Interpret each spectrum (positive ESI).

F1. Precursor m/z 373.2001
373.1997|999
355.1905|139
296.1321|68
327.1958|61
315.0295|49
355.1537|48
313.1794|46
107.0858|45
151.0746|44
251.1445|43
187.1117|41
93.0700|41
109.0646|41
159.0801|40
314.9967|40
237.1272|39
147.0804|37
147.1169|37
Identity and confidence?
Neutral losses: H2O to 355.1905, CH2O2 to 327.1958, C2H4O2 to 313.1794. Low-mass fragments fit 147.1169 C11H15+, 109.0646 C7H9O+, 107.0858 C8H11+, 93.0700 C7H9+. No formula scored well. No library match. Eluted at 8.7 min.

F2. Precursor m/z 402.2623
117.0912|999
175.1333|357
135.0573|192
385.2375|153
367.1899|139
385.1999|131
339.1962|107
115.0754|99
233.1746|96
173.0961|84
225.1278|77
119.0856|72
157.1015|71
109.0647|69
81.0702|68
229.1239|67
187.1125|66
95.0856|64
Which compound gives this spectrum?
Low-mass fragments fit 157.1015 C12H13+, 119.0856 C9H11+, 117.0912 C6H13O2+, 115.0754 C6H11O2+, 109.0647 C7H9O+, 95.0856 C7H11+, 81.0702 C6H9+. No formula scored well. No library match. Eluted at 9.2 min.

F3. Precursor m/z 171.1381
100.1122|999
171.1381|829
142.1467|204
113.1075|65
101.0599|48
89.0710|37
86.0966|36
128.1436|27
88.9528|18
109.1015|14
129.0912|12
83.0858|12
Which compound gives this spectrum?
Likely formula C10H18O2 ([M+H]+, ion C10H19O2+). Much of the strong signal is not assigned to this ion. Eluted at 8.5 min.

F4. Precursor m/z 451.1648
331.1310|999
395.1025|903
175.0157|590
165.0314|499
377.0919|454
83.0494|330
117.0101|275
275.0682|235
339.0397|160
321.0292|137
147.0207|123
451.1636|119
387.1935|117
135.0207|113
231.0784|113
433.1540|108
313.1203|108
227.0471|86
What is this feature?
Ion formula probably C19H33O8P2+. Eluted at 8.4 min.
Peaks:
  83.0494 C5H7O+
  135.0207 C4H8O3P+
  147.0207 C5H8O3P+
  165.0314 C5H10O4P+
  175.0157 C6H8O4P+
  227.0471 C10H12O4P+
  231.0784 C10H16O4P+
  313.1203 C15H22O5P+
  321.0292 C11H15O7P2+
  339.0397 C11H17O8P2+
  377.0919 C15H23O7P2+
  395.1025 C15H25O8P2+
  433.1540 C19H31O7P2+
  451.1636 precursor

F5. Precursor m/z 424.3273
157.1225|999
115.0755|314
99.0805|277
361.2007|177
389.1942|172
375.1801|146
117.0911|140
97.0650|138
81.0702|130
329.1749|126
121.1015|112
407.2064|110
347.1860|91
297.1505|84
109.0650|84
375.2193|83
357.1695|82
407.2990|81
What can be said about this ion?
Ion formula probably C21H46NO7+. Eluted at 9.2 min.
Peaks:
  81.0702 C6H9+
  97.0650 C6H9O+
  99.0805 C6H11O+
  109.0650 C7H9O+
  115.0755 C6H11O2+
  117.0911 C6H13O2+
  121.1015 C9H13+
  157.1225 C9H17O2+

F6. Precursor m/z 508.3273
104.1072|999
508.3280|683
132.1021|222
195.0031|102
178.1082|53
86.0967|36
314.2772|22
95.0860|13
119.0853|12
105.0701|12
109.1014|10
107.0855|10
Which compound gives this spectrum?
Likely CCC=CCC=CCC=CCC=CCC=CCC(=O)OCC(O)COC(OCC[N+](C)(C)C)C(=O)[O-] or a close isomer (C28H45NO7, [M+H]+). Eluted at 9.1 min.
Candidates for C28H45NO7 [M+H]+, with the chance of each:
  CCC=CCC=CCC=CCC=CCC=CCC(=O)OCC(O)COC(OCC[N+](C)(C)C)C(=O)[O-], p=71%
  other, p=29%
Peaks:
  104.1072 C5H14NO+
  132.1021 C6H14NO2+
  178.1082 C7H16NO4+
  508.3280 precursor

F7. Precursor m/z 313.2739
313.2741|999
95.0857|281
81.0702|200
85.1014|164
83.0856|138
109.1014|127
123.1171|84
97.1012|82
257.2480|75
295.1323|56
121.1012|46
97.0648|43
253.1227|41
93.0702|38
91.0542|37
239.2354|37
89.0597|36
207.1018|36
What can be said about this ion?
Probably MG 16:0, C19H38O4, as [M+H-H2O]+. Eluted at 8.8 min.
Peaks:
  81.0702 C6H9+
  83.0856 C6H11+
  85.1014 C6H13+
  91.0542 C7H7+
  93.0702 C7H9+
  95.0857 C7H11+
  97.0648 C6H9O+
  97.1012 C7H13+
  109.1014 C8H13+
  121.1012 C9H13+
  123.1171 C9H15+
  257.2480 C16H33O2+
  313.2741 precursor

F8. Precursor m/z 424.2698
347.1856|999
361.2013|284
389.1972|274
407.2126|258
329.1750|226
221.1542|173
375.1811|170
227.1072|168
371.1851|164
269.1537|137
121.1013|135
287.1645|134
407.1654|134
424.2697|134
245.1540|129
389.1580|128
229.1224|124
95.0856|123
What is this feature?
Likely formula C23H34O6 ([M+NH4]+, ion C23H38NO6+). Eluted at 8.5 min.
Peaks:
  95.0856 C7H11+
  121.1013 C9H13+
  221.1542 C14H21O2+
  227.1072 C15H15O2+
  229.1224 C15H17O2+
  245.1540 C16H21O2+
  329.1750 C20H25O4+
  347.1856 C20H27O5+
  361.2013 C21H29O5+
  424.2697 precursor

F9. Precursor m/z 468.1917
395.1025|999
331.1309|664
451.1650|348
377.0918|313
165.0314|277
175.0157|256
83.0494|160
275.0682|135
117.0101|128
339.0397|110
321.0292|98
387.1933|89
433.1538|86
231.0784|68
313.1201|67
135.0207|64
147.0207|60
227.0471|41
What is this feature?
Neutral losses: NH3 to 451.1650. Low-mass fragments fit 83.0494 C5H7O+. No formula scored well. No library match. Eluted at 8.4 min.

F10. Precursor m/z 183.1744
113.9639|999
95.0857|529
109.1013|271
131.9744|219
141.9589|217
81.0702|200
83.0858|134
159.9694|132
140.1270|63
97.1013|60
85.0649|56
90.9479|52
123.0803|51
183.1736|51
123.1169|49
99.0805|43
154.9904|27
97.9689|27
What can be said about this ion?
Likely formula C12H22O ([M+H]+, ion C12H23O+). Much of the strong signal is not assigned to this ion. Eluted at 9.2 min.

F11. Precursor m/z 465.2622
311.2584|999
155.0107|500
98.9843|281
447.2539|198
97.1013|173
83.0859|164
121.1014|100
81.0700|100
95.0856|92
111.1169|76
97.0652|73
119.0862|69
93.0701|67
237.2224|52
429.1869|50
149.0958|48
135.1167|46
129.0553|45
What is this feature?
Ion formula probably C22H42O8P+. Eluted at 8.6 min.
Peaks:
  81.0700 C6H9+
  83.0859 C6H11+
  93.0701 C7H9+
  95.0856 C7H11+
  97.0652 C6H9O+
  97.1013 C7H13+
  98.9843 H4O4P+
  111.1169 C8H15+
  119.0862 C9H11+
  121.1014 C9H13+
  129.0553 C6H9O3+
  135.1167 C10H15+
  149.0958 C10H13O+
  155.0107 C3H8O5P+
  237.2224 C16H29O+
  311.2584 C19H35O3+

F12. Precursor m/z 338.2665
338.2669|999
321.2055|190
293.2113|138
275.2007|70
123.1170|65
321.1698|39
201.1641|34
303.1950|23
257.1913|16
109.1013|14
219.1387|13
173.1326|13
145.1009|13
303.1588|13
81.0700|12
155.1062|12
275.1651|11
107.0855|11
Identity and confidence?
Ion formula probably C18H37NNaO3+. Another ion of the same compound would help confirm this. Eluted at 9.2 min.

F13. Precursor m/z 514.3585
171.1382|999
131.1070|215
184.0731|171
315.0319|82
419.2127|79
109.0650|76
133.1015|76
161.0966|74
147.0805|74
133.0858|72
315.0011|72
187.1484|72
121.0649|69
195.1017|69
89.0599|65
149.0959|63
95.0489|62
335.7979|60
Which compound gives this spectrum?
Ion formula probably C24H52NO10+. The call may need more than this one scan. Eluted at 9.1 min.
Peaks:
  89.0599 C4H9O2+
  95.0489 C6H7O+
  109.0650 C7H9O+
  121.0649 C8H9O+
  131.1070 C7H15O2+
  133.0858 C6H13O3+
  133.1015 C10H13+
  147.0805 C10H11O+
  149.0959 C10H13O+
  161.0966 C11H13O+
  171.1382 C10H19O2+
  184.0731 C9H12O4+•
  187.1484 C14H19+
  195.1017 C11H15O3+

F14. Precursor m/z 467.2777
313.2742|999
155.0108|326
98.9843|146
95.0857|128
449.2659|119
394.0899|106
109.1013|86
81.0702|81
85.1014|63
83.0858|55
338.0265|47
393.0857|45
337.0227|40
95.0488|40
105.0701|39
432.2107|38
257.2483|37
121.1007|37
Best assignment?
Ion formula probably C22H44O8P+. Likely class: Glycerophospholipids. Eluted at 8.9 min.
Peaks:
  81.0702 C6H9+
  83.0858 C6H11+
  85.1014 C6H13+
  95.0857 C7H11+
  98.9843 H4O4P+
  109.1013 C8H13+
  155.0108 C3H8O5P+
  313.2742 C19H37O3+
  449.2659 C22H42O7P+

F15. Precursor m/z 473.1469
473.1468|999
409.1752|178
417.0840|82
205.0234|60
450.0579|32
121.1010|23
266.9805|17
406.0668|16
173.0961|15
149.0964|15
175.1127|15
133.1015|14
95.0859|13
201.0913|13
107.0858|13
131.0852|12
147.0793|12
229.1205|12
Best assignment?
Neutral losses: C4H8 to 417.0840. Low-mass fragments fit 149.0964 C10H13O+, 133.1015 C10H13+, 121.1010 C9H13+, 107.0858 C8H11+, 95.0859 C7H11+. No formula scored well. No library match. Eluted at 8.4 min.

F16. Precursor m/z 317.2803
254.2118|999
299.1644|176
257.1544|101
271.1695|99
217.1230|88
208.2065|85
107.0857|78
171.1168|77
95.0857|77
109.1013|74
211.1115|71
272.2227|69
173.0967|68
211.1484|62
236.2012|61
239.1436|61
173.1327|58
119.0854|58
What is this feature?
Low-mass fragments fit 109.1013 C8H13+, 107.0857 C8H11+, 95.0857 C7H11+. Formula candidates: C17H37N2O3+ (62% of fragment height). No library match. Eluted at 8.6 min.

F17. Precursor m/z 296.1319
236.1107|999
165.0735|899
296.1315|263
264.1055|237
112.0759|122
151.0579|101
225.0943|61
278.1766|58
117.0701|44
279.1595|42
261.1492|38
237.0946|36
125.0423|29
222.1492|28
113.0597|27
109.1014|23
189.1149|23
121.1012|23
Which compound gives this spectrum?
Likely formula C15H21NO3S ([M+H]+, ion C15H22NO3S+). Eluted at 9.1 min.
Peaks:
  112.0759 C6H10NO+
  117.0701 C9H9+
  151.0579 C9H11S+
  165.0735 C10H13S+
  225.0943 C12H17O2S+
  236.1107 C13H18NOS+
  264.1055 C14H18NO2S+
  296.1315 precursor

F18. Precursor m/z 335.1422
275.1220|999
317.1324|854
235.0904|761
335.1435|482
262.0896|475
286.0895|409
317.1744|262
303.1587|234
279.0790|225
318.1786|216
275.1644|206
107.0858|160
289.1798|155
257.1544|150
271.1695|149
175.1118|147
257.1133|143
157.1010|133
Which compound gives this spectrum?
Neutral losses: H2O to 317.1324, C4H8 to 279.0790, C2H4O2 to 275.1220. Formula candidates: C17H23N2O3S+ (66% of fragment height). The first would be C17H22N2O3S as [M+H]+. Under C17H23N2O3S+: assigned ions: 317.1324 C17H21N2O2S+, 286.0895 C16H16NO2S+, 275.1644 C17H23O3+, 275.1220 C15H19N2OS+, 262.0896 C14H16NO2S+, 257.1544 C17H21O2+, 235.0904 C12H15N2OS+, 175.1118 C12H15O+, 157.1010 C12H13+, 107.0858 C8H11+. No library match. Eluted at 9.1 min.

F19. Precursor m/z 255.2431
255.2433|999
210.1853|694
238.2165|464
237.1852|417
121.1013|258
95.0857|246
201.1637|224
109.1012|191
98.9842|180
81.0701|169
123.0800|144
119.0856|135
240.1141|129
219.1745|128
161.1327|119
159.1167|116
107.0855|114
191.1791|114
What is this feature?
Ion formula C15H31N2O+; adduct and structure open. This scan alone may not settle the call. Eluted at 9.2 min.
Peaks:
  81.0701 C6H9+
  95.0857 C7H11+
  107.0855 C8H11+
  109.1012 C8H13+
  119.0856 C9H11+
  121.1013 C9H13+
  123.0800 C8H11O+
  191.1791 C14H23+
  210.1853 C13H24NO+
  238.2165 C15H28NO+
  255.2433 precursor

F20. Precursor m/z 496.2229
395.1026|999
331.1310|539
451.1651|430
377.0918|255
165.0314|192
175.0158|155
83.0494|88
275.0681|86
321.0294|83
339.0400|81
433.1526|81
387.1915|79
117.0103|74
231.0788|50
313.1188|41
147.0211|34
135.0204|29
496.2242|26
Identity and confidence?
Ion formula probably C21H40NO8P2+. Eluted at 8.4 min.
Peaks:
  83.0494 C5H7O+
  165.0314 C5H10O4P+
  175.0158 C6H8O4P+
  231.0788 C10H16O4P+
  339.0400 C11H17O8P2+
  395.1026 C15H25O8P2+
  451.1651 C19H33O8P2+
  496.2242 precursor

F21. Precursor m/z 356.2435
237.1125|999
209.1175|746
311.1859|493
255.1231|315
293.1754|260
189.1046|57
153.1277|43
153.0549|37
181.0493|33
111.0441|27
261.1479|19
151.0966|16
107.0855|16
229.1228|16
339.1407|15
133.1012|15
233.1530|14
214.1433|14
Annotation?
Likely formula C19H30O5 ([M+NH4]+, ion C19H34NO5+). Eluted at 9.1 min.
Peaks:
  153.1277 C10H17O+
  209.1175 C12H17O3+
  255.1231 C13H19O5+
  293.1754 C17H25O4+
  311.1859 C17H27O5+

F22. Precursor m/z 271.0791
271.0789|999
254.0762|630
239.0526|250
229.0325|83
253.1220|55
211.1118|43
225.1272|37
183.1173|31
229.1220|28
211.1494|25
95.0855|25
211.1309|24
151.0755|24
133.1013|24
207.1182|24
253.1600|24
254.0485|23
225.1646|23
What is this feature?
Ion formula probably C16H15O2S+. Eluted at 8.4 min.
Peaks:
  183.1173 C14H15+
  211.1118 C15H15O+
  229.0325 C13H9O2S+
  239.0526 C15H11OS+
  254.0762 C16H14OS+•
  271.0789 precursor

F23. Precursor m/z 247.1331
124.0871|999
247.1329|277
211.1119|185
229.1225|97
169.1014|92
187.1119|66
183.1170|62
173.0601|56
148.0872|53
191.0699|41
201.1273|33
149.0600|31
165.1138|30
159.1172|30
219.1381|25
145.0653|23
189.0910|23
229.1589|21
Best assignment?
Ion formula C15H19O3+; adduct and structure open. Eluted at 8.5 min.

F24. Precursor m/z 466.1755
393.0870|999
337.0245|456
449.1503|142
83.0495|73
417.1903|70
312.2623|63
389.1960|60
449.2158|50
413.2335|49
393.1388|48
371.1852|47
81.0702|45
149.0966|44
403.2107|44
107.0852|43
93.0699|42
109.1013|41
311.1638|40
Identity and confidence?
Neutral losses: NH3 to 449.1503. Low-mass fragments fit 83.0495 C5H7O+. No formula scored well. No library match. Eluted at 9.0 min.

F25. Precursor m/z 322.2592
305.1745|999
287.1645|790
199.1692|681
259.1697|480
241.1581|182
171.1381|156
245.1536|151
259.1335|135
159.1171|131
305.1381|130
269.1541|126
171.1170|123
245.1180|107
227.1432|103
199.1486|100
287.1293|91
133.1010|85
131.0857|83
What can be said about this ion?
Ion formula C16H36NO5+; adduct and structure open. Much of the strong signal is not assigned to this ion. Eluted at 8.5 min.

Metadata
Source given for the study: Ocean Environmental Samples
MS platform: Q Exactive
Study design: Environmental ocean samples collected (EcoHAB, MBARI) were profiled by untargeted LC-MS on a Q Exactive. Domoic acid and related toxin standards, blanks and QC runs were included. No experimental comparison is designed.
Method: Q Exactive
Study: 220420 EcoHABMBARI0421 EnvMetabOrbi
Tags: Ocean
